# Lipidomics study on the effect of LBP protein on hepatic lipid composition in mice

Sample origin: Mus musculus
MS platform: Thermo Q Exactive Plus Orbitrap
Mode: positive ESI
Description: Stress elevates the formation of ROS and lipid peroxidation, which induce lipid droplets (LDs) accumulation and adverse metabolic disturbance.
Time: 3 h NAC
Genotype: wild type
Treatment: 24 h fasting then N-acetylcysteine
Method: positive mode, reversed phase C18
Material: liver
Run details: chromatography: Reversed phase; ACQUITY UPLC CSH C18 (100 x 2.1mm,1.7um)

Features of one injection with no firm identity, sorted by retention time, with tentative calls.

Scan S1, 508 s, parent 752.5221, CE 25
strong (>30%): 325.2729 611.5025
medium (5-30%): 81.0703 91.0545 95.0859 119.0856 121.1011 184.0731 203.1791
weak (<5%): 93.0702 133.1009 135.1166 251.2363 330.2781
Ion formula C42H75NO8P+; adduct and structure open.

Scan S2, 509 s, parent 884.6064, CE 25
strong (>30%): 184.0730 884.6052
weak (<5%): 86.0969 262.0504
Likely the lipid PC 44:10 (C52H84NO8P, [M+H]+). What was isolated is the M+2 isotope of that ion.

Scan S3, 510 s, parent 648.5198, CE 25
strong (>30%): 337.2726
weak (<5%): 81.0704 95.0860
Ion formula probably C39H70NO6+.

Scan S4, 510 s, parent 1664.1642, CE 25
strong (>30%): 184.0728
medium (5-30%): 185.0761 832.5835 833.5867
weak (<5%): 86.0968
Lipid PC 40:7 (C48H82NO8P, [2M+H]+); chains and positions are not fixed. This ion alone may not settle the call.

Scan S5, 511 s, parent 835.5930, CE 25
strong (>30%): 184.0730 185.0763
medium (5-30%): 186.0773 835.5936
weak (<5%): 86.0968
Ion formula probably C47H84N2O8P+.

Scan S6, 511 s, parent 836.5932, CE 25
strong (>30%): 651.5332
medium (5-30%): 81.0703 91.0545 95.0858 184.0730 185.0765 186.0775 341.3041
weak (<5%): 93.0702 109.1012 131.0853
Low-mass fragments fit 95.0858 C7H11+, 91.0545 C7H7+, 81.0703 C6H9+. Formula: undetermined. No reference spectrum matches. The spectrum may be mixed.

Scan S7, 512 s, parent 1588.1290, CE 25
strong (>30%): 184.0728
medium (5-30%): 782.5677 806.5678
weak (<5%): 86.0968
Ion formula probably C90H161N2O16P2+.

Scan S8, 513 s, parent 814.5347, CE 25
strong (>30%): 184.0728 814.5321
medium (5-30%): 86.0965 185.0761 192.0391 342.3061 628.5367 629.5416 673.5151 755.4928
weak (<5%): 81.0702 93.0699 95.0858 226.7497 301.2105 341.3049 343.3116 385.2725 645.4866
Low-mass fragments fit 95.0858 C7H11+, 93.0699 C7H9+, 86.0965 C5H12N+. Formula: undetermined. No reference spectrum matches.

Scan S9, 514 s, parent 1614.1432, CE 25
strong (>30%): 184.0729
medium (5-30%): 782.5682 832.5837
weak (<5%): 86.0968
Ion formula probably C90H164N2NaO16P2+.

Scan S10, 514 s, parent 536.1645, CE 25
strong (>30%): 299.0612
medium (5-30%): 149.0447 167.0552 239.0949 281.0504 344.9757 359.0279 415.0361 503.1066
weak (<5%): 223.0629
Reads as siloxane background ion.

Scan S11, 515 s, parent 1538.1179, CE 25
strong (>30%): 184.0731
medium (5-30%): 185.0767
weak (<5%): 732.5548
Likely the lipid PC 34:2 (C42H80NO8P, [2M+Na]+). This ion alone may not settle the call.

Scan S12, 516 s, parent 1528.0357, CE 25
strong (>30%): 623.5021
Ion formula C86H149N2O16P2+; adduct and structure open. This ion alone may not settle the call. Some main peaks are unassigned, so the spectrum may be mixed.

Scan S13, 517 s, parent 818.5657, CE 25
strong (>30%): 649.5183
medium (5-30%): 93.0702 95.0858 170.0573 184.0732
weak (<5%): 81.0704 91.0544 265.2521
Ion C47H81NO8P+, likely [M+H]+ of C47H80NO8P; structure open.
Chance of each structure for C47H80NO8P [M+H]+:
  CCC=CCC=CCC=CCC=CCC=CCC=CCCC(=O)OC(COC(=O)CCCCCCCC=CCCCCCCCC)COP(=O)(O)OCCN(C)C: 0.30
  CCC=CCC=CCC=CCC=CCC=CCC=CCCC(=O)OCC(COP(=O)(O)OCCN(C)C)OC(=O)CCCCCCCCCC=CCCCCCC: 0.11
  not listed: 0.59

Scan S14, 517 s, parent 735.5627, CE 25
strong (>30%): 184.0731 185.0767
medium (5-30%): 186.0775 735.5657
Ranked ion formulas (unconfirmed): C39H80N2O8P+ (score 0.62, explains 83%). The first would be C39H79N2O8P as [M+H]+. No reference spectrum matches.

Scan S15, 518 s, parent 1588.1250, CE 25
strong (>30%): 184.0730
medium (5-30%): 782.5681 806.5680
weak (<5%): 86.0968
Ion formula probably C90H161N2O16P2+.

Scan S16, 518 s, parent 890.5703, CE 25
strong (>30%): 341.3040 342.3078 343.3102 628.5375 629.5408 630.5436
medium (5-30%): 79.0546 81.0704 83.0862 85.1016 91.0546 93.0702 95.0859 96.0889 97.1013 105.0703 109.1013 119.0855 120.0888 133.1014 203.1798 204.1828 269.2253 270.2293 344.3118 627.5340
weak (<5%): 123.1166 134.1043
Ion formula C46H85NO13P+; adduct and structure open. Likely class: Glycerophospholipids. A better scan would help confirm this.

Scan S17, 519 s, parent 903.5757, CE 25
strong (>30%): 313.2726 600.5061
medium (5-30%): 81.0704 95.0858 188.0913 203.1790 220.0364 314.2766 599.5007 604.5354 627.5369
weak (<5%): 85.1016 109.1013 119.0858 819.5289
Ion C47H85NO13P+, likely [M+H]+ of C47H84NO13P; structure open. What was isolated is the M+1 isotope of that ion.

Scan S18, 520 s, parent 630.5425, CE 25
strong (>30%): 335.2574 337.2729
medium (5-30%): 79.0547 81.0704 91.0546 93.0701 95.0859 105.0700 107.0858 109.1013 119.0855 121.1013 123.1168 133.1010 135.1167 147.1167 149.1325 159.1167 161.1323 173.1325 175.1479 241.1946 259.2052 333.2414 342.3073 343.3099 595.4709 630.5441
Low-mass fragments fit 161.1323 C12H17+, 147.1167 C11H15+, 133.1010 C10H13+, 121.1013 C9H13+, 119.0855 C9H11+, 109.1013 C8H13+, 95.0859 C7H11+, 81.0704 C6H9+. Ranked ion formulas (unconfirmed): C40H72NO4+ (score 0.30, explains 86%). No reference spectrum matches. The spectrum may be mixed.

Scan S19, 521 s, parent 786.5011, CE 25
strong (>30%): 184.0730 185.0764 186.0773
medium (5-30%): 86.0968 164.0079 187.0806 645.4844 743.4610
Ion formula probably C43H74NNaO8P+. This ion alone may not settle the call. The spectrum may be mixed.
